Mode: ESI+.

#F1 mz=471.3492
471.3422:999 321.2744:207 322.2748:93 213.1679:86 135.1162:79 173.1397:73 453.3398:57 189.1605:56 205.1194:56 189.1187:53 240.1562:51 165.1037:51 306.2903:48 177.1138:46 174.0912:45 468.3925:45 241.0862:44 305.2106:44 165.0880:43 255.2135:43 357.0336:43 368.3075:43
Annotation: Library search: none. Formula: undetermined. Small ions: 135.1162 C10H15+. Eluted at 8.3 min.

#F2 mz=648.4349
291.2311:999[C19H31O2+] 247.2048:743[C17H27O+] 103.0372:622 133.0865:326[C6H13O3+] 175.0974:305[C8H15O4+] 147.0745:282 165.0912:255[C10H13O2+] 292.2387:248[C19H32O2+•] 121.0657:209[C8H9O+] 209.1222:204 248.2109:163 149.0972:151 235.1217:136 631.4095:136 335.2665:132 191.0907:126[C8H15O5+] 135.0806:115[C9H11O+] 131.0693:112[C6H11O3+] 505.2687:107 177.1114:105[C8H17O4+] 648.4332:103[precursor] 622.0294:101
Annotation: Ion formula probably C33H62NO11+. This ion alone may not settle the call. Eluted at 8.5 min.

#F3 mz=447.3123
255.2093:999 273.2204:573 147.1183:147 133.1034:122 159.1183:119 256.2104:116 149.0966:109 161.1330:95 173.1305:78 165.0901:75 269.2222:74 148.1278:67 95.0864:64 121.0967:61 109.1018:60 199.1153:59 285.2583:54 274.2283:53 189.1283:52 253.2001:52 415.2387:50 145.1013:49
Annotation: The ion is C27H43O5+. A better scan would help confirm this. Eluted at 7.9 min.

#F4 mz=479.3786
165.0916:999[C10H13O2+] 205.1235:221 155.0106:218 203.1038:178 231.1387:156[C15H19O2+] 166.0936:126 191.1066:121[C12H15O2+] 149.0979:101 177.0912:95[C11H13O2+] 245.1564:85 184.0735:83 219.1352:81 203.1407:73 163.1143:70 179.1083:61 339.2913:59 187.1073:57 189.0914:56[C12H13O2+] 109.1015:56[C8H13+] 123.1165:55[C9H15+] 425.3346:55 189.1265:54[C13H17O+]
Annotation: C29H51O5+; most likely C29H50O5 as [M+H]+. No structure assigned. Likely class: Prenol lipids. A better scan would help confirm this. Eluted at 7.6 min.
Candidates for C29H50O5 [M+H]+, with the chance of each: Cc1c(C)c2c(c(C)c1O)CCC(C)(CCCC(C)CCCC(C)(O)CCC(O)C(C)(C)O)O2 0.24; Cc1c(C)c2c(c(C)c1O)CCC(C)(CCCC(CO)CCCC(CO)CCCC(C)CO)O2 0.08; CCC(O)C(O)CCC(C)(O)CCCC(C)CCCC1(C)CCc2c(C)c(O)c(C)c(C)c2O1 0.06; not listed 0.62

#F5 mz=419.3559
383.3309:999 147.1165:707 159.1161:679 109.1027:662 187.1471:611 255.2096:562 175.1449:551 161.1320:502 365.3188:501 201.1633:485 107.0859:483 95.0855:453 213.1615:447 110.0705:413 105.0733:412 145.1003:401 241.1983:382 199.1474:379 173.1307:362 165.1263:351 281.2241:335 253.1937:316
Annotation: The ion is C27H47O3+. A better scan would help confirm this. Eluted at 7.9 min.

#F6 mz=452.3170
280.3005:999[C19H38N+] 281.3017:256 298.3056:197 137.0613:90 434.3027:86[C22H45NO5P+ (H2O lost)] 165.0907:79[C10H13O2+] 177.0932:77 452.3105:66[precursor] 299.3121:57 378.2783:50[C19H41NO4P+ (C3H6O2 lost)] 163.0757:44[C10H11O2+] 280.2401:43
Annotation: Ion formula probably C22H47NO6P+. Eluted at 7.9 min.

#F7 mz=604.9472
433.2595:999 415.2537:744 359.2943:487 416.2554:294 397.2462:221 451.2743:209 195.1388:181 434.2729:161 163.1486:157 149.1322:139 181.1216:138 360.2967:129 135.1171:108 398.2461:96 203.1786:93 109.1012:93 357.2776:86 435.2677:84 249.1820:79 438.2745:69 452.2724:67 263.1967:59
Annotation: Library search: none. Formula: undetermined. Small ions: 163.1486 C12H19+, 149.1322 C11H17+, 135.1171 C10H15+, 109.1012 C8H13+. Eluted at 8.2 min.

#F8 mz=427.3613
149.0962:999[C10H13O+] 189.1276:698[C13H17O+] 189.1636:566[C14H21+] 133.1012:455[C10H13+] 161.1317:410[C12H17+] 147.1157:377 175.1481:357[C13H19+] 201.1650:354 109.1003:315[C8H13+] 121.1023:299 159.1160:290[C12H15+] 205.1591:281[C14H21O+] 145.0993:276 149.1303:272 135.1163:250[C10H15+] 173.1327:241[C13H17+] 177.1627:234 193.1572:211 95.0854:209[C7H11+] 215.1804:199[C16H23+] 219.1753:196[C15H23O+] 105.0694:193[C8H9+]
Annotation: C29H47O2+; most likely C29H46O2 as [M+H]+. No structure assigned. Eluted at 7.4 min.

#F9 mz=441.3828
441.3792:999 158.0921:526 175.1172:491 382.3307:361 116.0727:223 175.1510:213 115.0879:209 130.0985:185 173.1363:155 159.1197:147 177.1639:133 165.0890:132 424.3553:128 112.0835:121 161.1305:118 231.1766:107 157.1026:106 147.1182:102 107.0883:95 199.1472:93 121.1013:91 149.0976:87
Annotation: C24H49N4O3+; most likely C24H48N4O3 as [M+H]+. No structure assigned. Eluted at 8.2 min.

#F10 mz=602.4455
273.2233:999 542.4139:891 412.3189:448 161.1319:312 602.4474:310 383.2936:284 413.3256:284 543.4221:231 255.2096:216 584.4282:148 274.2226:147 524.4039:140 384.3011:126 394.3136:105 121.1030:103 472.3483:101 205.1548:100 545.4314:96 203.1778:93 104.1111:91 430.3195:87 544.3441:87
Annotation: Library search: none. Formula: undetermined. Small ions: 161.1319 C12H17+. Eluted at 7.7 min.

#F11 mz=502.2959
459.2463:999[C21H41NaO7P+ (C2H5N lost)] 337.2691:418 339.2865:334[C19H40NaO3+] 195.0022:246[C3H9NaO6P+] 500.3528:234 338.2734:198 502.2931:153[precursor] 499.3789:152 340.2939:136 441.2332:126 379.2828:119[C21H40NaO4+] 460.2537:117 476.2109:83 499.3384:83 470.3598:74 339.2397:66 202.0146:65 484.3330:61 442.2546:59 176.9961:58 413.2160:58 165.0816:57
Annotation: Ion formula probably C23H46NNaO7P+. Eluted at 7.3 min.

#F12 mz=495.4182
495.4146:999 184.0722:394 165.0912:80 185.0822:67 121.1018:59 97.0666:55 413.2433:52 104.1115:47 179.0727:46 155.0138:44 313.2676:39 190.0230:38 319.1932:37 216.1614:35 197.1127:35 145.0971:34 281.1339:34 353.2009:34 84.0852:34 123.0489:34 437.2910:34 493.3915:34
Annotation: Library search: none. Formula: undetermined. Small ions: 145.0971 C6H13N2O2+, 121.1018 C9H13+. Eluted at 7.7 min.

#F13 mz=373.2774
109.0654:999[C7H9O+] 97.0632:357 355.2634:249[C24H35O2+ (H2O lost)] 159.1162:182[C12H15+] 145.0999:174 247.9335:162 95.0833:134 173.1314:134 110.0674:127 133.1006:127[C10H13+] 123.0775:120 165.1234:117 107.0822:114 93.0731:107 123.0444:106[C7H7O2+] 109.1009:105[C8H13+] 355.9531:102 227.1413:90 98.0701:89 121.1023:89 149.0951:86 171.1160:82[C13H15+]
Annotation: Ion formula probably C24H37O3+. Eluted at 7.4 min.

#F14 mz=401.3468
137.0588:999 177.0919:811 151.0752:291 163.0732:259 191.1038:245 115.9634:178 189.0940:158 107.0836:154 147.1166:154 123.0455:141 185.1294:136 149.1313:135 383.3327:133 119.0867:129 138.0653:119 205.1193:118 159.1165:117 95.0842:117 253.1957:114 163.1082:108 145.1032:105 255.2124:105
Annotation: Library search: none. Formula: undetermined. Losses from the precursor: H2O to 383.3327. Small ions: 159.1165 C12H15+, 147.1166 C11H15+. Eluted at 7.9 min.

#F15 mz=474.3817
474.3770:999[precursor] 104.1067:854[C5H14NO+] 205.1601:410 132.1017:399[C6H14NO2+] 203.1807:195 187.1478:188[C14H19+] 177.1659:179 175.1510:163 189.1627:129 121.1011:125[C9H13+] 165.0914:120[C10H13O2+] 201.1617:113 163.1129:107 105.1117:102 119.0849:92[C9H11+] 133.1015:92[C10H13+] 221.1981:89 159.1179:88 105.0674:79 203.1587:78 206.1682:75 409.3507:74
Annotation: Ion formula probably C26H52NO6+. A better scan would help confirm this. Eluted at 7.7 min.

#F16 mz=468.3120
327.2893:999[C20H39O3+] 155.0108:879[C3H8O5P+] 149.0970:520[C10H13O+] 189.1271:479[C13H17O+] 98.9857:320 190.1340:229 328.2922:202 175.1122:157[C12H15O+] 296.2938:142[C19H38NO+] 217.1612:113 121.1006:112[C9H13+] 173.0196:107 150.0994:104 95.0827:100 184.0717:92 123.1147:90 297.3048:86 189.1712:78 133.0958:73 203.1413:71 110.1019:68 135.1150:68
Annotation: The ion is C22H47NO7P+. A better scan would help confirm this. Eluted at 7.5 min.

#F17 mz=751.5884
357.2790:999[C24H37O2+] 358.2834:317 339.2689:273[C24H35O+] 375.2882:255[C24H39O3+] 359.2911:152 319.2252:133[C20H31O3+] 340.2705:83 376.2897:79 149.1326:72[C11H17+] 161.1311:71 195.1379:66[C12H19O2+] 321.2599:66 135.1166:57[C10H15+] 455.3139:56[C29H43O4+] 341.2802:52 323.2718:48[C24H35+] 229.1598:46[C16H21O+] 175.1475:41[C13H19+] 147.1171:41[C11H15+]
Annotation: Ion formula probably C48H79O6+. Likely class: Steroids and steroid derivatives. Eluted at 8.4 min.

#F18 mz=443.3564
165.0913:999[C10H13O2+] 149.0966:224[C10H13O+] 443.3593:213 189.1647:204[C14H21+] 177.0898:137 205.1205:136 109.1039:130 149.1257:127 189.0912:125[C12H13O2+] 231.1736:120[C16H23O+] 107.0852:119[C8H11+] 203.1082:116 175.1469:105 185.1307:97 95.0882:95 425.3428:89[C29H45O2+ (H2O lost)] 135.1156:87 139.0771:83 191.1033:82 204.1095:81 147.1142:80 229.1199:79
Annotation: Ion formula probably C29H47O3+. Eluted at 7.6 min.
Candidates for C29H46O3 [M+H]+, with the chance of each: CC(C)=CCCC(C)=CCCC(C)=CCCC(C)(O)CCc1c(C)c(O)c(C)c(C)c1O 0.05; CCC(C)=CCCC(C)=CCCC(C)=CCC(C)(O)CCc1c(C)c(O)c(C)c(C)c1O 0.03; CC(C)=CCCC(C)=CCCC(C)=CCCC(C)(O)CCc1c(C)c(C)c(O)c(O)c1C 0.03; not listed 0.89

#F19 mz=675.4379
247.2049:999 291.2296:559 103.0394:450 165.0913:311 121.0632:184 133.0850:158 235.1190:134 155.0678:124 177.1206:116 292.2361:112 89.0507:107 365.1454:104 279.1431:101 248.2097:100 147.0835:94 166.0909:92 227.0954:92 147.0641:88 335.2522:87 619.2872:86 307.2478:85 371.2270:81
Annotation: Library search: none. Formula: undetermined. Small ions: 103.0394 C4H7O3+. Eluted at 8.5 min.

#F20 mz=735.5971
359.2946:999[C24H39O2+] 360.2968:286 323.2719:260[C24H35+] 195.1370:205[C12H19O2+] 341.2823:193[C24H37O+] 149.1318:148[C11H17+] 163.1493:140 135.1167:136[C10H15+] 177.1653:128 263.1987:102 249.1856:97[C16H25O2+] 203.1816:85 181.1218:82[C11H17O2+] 217.1951:79[C16H25+] 209.1531:78[C13H21O2+] 245.2267:63[C18H29+] 277.2146:63 205.1613:61 235.1679:58 324.2782:58 189.1643:57[C14H21+] 231.2103:56[C17H27+]
Annotation: [M+H]+ of C48H78O5; a weak lead is CC(CCC(=O)OC1CCC2(C)C(CCC3C2CCC2(C)C(C(C)CCC(=O)O)CCC32)C1)C1CCC2C3CCC4CC(O)CCC4(C)C3CCC12C or something close to it. Eluted at 8.1 min.
Candidates for C48H78O5 [M+H]+, with the chance of each: CC(CCC(=O)OC1CCC2(C)C(CCC3C2CCC2(C)C(C(C)CCC(=O)O)CCC32)C1)C1CCC2C3CCC4CC(O)CCC4(C)C3CCC12C 0.25; CC(CCC(=O)OC(=O)CCC(C)C1CCC2C3CCC4CC(O)CCC4(C)C3CCC12C)C1CCC2C3CCC4CC(O)CCC4(C)C3CCC12C 0.04; not listed 0.71

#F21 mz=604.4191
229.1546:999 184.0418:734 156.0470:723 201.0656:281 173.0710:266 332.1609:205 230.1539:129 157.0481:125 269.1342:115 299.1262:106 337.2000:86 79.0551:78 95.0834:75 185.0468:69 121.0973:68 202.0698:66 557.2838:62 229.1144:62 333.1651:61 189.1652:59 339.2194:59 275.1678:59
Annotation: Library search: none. Formula: undetermined. Small ions: 121.0973 C4H13N2O2+. Eluted at 8.2 min.

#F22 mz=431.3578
151.0750:999[C9H11O2+] 191.1070:425[C12H15O2+] 205.1242:102 177.0907:91[C11H13O2+] 152.0816:75 149.0961:72[C10H13O+] 206.1235:46
Annotation: Ion formula probably C28H47O3+. Likely class: Prenol lipids. Eluted at 8.5 min.
Candidates for C28H46O3 [M+H]+, with the chance of each: Cc1c(O)cc2c(c1C)OC(C)(CCCC(C)CCCC(C)CCCC(C)C=O)CC2 (in silico) 0.13; Cc1c(O)cc2c(c1C)OC(C)(CCCC(C)CCCC(C)CCC1OC1(C)C)CC2 (in silico) 0.04; not listed 0.83

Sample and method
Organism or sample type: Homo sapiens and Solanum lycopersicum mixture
MS platform: maXis
Serum percent: 25
Material: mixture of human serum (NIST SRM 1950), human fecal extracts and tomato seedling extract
Extract: 70/30 methanol/water, SPE Oasis HLB
Study: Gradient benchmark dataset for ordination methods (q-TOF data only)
